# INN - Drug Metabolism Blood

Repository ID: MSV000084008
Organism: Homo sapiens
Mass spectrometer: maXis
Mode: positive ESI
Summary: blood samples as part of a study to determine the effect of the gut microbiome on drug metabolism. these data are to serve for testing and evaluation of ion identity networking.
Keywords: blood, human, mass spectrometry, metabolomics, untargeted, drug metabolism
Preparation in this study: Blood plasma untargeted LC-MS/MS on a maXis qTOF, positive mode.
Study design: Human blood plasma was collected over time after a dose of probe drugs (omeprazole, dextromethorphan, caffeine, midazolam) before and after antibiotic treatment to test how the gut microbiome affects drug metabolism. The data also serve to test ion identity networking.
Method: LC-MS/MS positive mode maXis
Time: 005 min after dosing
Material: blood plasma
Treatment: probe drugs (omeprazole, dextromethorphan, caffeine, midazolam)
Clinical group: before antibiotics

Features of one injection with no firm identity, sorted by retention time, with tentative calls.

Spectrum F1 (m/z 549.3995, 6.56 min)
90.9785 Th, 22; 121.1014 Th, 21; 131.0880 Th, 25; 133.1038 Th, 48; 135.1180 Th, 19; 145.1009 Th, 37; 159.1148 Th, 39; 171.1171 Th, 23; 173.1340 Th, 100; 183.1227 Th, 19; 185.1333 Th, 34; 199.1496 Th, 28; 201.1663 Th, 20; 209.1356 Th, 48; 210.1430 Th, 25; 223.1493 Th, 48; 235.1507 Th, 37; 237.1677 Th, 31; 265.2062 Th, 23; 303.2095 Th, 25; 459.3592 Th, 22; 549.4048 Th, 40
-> Low-mass fragments fit 135.1180 C10H15+. No formula scored well. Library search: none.

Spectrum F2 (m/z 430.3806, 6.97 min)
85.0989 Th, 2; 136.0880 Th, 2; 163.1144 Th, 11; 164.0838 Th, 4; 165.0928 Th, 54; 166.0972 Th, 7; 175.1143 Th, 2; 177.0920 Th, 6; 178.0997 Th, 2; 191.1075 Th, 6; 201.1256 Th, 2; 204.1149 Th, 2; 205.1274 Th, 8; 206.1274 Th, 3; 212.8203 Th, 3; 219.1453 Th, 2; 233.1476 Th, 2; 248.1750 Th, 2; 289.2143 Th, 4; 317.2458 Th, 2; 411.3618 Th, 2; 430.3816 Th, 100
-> Best ion formula, uncertain: C29H49O2+. The selected precursor is its M+1 isotope peak. Estimated probability 0.72.

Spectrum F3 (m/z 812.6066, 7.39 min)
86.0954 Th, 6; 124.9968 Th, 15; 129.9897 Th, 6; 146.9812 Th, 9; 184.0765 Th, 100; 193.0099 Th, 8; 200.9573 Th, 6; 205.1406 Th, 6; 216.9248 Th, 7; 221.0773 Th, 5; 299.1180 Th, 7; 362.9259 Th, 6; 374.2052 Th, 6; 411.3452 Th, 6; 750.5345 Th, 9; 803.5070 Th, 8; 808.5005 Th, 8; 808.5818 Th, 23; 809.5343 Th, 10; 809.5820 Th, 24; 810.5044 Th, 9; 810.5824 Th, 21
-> C46H87NO8P+; most likely C46H86NO8P as [M+H]+. No structure assigned. Likely class: Glycerophospholipids. This scan alone may not settle the call. Estimated probability 0.82.
Assigned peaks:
  m/z 750.5345 C43H77NO7P+
  m/z 411.3452 C25H47O4+
  m/z 193.0099 C2H10O8P+
  m/z 184.0765 C12H10NO+
  m/z 86.0954 C5H12N+
